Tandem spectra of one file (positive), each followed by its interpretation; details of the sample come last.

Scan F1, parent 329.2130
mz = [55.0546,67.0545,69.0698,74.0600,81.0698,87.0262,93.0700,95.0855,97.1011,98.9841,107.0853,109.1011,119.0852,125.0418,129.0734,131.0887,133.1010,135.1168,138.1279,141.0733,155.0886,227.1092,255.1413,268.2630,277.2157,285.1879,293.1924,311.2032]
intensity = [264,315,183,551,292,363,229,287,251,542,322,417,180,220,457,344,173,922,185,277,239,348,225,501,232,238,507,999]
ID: Tentative composition C18H33O3S+. Observed at 6.0 min.
Annotated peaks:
- 55.0546 = C4H7+
- 67.0545 = C5H7+
- 69.0698 = C5H9+
- 81.0698 = C6H9+
- 87.0262 = C4H7S+
- 93.0700 = C7H9+
- 95.0855 = C7H11+
- 97.1011 = C7H13+
- 107.0853 = C8H11+
- 109.1011 = C8H13+
- 119.0852 = C9H11+
- 125.0418 = C7H9S+
- 129.0734 = C7H13S+
- 131.0887 = C7H15S+
- 133.1010 = C10H13+
- 135.1168 = C10H15+
- 141.0733 = C8H13S+
- 155.0886 = C9H15S+
- 227.1092 = C12H19O2S+
- 255.1413 = C14H23O2S+ (loss of C4H10O)
- 277.2157 = C18H29O2+ (loss of H4OS)
- 285.1879 = C16H29O2S+ (loss of C2H4O)
- 293.1924 = C18H29OS+ (loss of 2 H2O)
- 311.2032 = C18H31O2S+ (loss of H2O)

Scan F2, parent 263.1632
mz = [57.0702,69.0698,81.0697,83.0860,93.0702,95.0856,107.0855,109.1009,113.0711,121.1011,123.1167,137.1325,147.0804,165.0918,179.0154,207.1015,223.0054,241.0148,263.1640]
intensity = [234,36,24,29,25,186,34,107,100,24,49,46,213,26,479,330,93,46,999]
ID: Tentative composition C16H23O3+. Observed at 6.2 min.
Annotated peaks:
- 57.0702 = C4H9+
- 69.0698 = C5H9+
- 81.0697 = C6H9+
- 83.0860 = C6H11+
- 93.0702 = C7H9+
- 95.0856 = C7H11+
- 107.0855 = C8H11+
- 109.1009 = C8H13+
- 121.1011 = C9H13+
- 123.1167 = C9H15+
- 137.1325 = C10H17+
- 147.0804 = C10H11O+
- 165.0918 = C10H13O2+ (loss of C6H10O)
- 207.1015 = C12H15O3+ (loss of C4H8)
- 263.1640 = C16H23O3+ (precursor)

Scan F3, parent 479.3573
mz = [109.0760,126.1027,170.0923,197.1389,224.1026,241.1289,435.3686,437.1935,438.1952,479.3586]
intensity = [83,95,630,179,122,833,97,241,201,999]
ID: Likely CCCCCCCCCCCCCCCC(=O)NCCC(=O)NC(Cc1cncn1C)C(=O)O or a close isomer (C26H46N4O4, [M+H]+). Class: Carboxylic acids and derivatives. Observed at 6.2 min.
Annotated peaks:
- 109.0760 = C6H9N2+
- 126.1027 = C6H12N3+
- 170.0923 = C7H12N3O2+
- 197.1389 = C9H17N4O+
- 224.1026 = C10H14N3O3+
- 241.1289 = C10H17N4O3+
- 435.3686 = C25H47N4O2+ (loss of CO2)
- 479.3586 = C26H47N4O4+ (precursor)
Ranked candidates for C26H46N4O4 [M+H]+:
- CCCCCCCCCCCCCCCC(=O)NCCC(=O)NC(Cc1cncn1C)C(=O)O: 0.74
- none of these: 0.26

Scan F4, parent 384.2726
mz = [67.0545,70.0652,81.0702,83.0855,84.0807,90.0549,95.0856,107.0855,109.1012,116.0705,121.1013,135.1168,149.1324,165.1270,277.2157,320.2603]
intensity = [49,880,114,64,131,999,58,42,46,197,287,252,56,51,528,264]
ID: Ion C21H38NO5+, likely [M+H]+ of C21H37NO5; structure open. Observed at 6.3 min.
Annotated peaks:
- 67.0545 = C5H7+
- 70.0652 = C4H8N+
- 81.0702 = C6H9+
- 83.0855 = C6H11+
- 84.0807 = C5H10N+
- 90.0549 = C3H8NO2+
- 95.0856 = C7H11+
- 107.0855 = C8H11+
- 109.1012 = C8H13+
- 116.0705 = C5H10NO2+
- 121.1013 = C9H13+
- 135.1168 = C10H15+
- 149.1324 = C11H17+
- 165.1270 = C11H17O+
- 277.2157 = C18H29O2+

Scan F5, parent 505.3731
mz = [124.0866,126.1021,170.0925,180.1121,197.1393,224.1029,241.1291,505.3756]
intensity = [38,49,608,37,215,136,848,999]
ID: Tentatively CCCCCCCCC=CCCCCCCCC(=O)NCCC(=O)NC(Cc1cncn1C)C(=O)O or a related isomer (C28H48N4O4, [M+H]+). Class: Carboxylic acids and derivatives. Observed at 6.4 min.
Annotated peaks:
- 124.0866 = C6H10N3+
- 126.1021 = C6H12N3+
- 170.0925 = C7H12N3O2+
- 180.1121 = C9H14N3O+
- 197.1393 = C9H17N4O+
- 224.1029 = C10H14N3O3+
- 241.1291 = C10H17N4O3+
- 505.3756 = C28H49N4O4+ (precursor)
Ranked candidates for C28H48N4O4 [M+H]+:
- CCCCCCCCC=CCCCCCCCC(=O)NCCC(=O)NC(Cc1cncn1C)C(=O)O: 0.68
- none of these: 0.32

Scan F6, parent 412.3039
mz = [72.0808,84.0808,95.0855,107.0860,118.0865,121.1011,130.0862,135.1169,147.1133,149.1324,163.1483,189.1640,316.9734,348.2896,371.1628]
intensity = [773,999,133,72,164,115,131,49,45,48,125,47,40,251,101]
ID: Tentative composition C23H42NO5+. Observed at 6.8 min.
Annotated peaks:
- 72.0808 = C4H10N+
- 84.0808 = C5H10N+
- 95.0855 = C7H11+
- 107.0860 = C8H11+
- 118.0865 = C5H12NO2+
- 121.1011 = C9H13+
- 130.0862 = C6H12NO2+
- 135.1169 = C10H15+
- 149.1324 = C11H17+
- 163.1483 = C12H19+
- 189.1640 = C14H21+
- 348.2896 = C22H38NO2+ (loss of CH2O2 + H2O)

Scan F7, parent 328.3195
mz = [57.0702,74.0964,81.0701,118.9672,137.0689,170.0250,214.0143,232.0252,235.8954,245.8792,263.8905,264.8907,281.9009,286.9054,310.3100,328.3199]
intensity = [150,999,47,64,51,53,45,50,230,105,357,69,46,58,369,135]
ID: Ion C20H42NO2+, likely [M+H]+ of C20H41NO2; structure open. Observed at 7.3 min.
Annotated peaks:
- 57.0702 = C4H9+
- 74.0964 = C4H12N+
- 81.0701 = C6H9+
- 310.3100 = C20H40NO+ (loss of H2O)
- 328.3199 = C20H42NO2+ (precursor)
Ranked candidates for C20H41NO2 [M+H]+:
- CCCCCCCCCCCCCC(O)CC(=O)NCC(C)C (in silico): 0.10
- none of these: 0.90

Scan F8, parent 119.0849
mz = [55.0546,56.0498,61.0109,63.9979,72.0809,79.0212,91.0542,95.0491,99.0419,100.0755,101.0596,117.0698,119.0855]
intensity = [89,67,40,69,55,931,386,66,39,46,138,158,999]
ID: Tentative composition C9H11+. Observed at 7.3 min.

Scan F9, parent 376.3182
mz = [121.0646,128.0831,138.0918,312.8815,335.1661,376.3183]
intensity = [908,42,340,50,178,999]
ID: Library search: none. Tentative formulas, best first: C24H42NO2+, score 0.37. Fragments with one fitting formula: 138.0918 C8H12NO+, 121.0646 C8H9O+. Observed at 8.6 min.

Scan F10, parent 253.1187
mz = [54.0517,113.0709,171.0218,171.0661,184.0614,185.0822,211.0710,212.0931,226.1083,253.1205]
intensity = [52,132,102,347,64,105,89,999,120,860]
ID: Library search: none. Tentative formulas, best first: C13H13N6+, score 0.30. Neutral losses: HCN to 226.1083. Fragments with one fitting formula: 113.0709 C5H9N2O+. Observed at 11.6 min.

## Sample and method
Source: Ursus arctos
Acquired on: Q Exactive
Study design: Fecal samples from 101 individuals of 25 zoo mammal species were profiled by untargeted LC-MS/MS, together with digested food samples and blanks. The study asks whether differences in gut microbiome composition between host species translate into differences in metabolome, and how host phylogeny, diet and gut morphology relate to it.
Extract: 50% methanol
Method: LC-MS/MS, Q Exactive, DDA
Material: feces
Data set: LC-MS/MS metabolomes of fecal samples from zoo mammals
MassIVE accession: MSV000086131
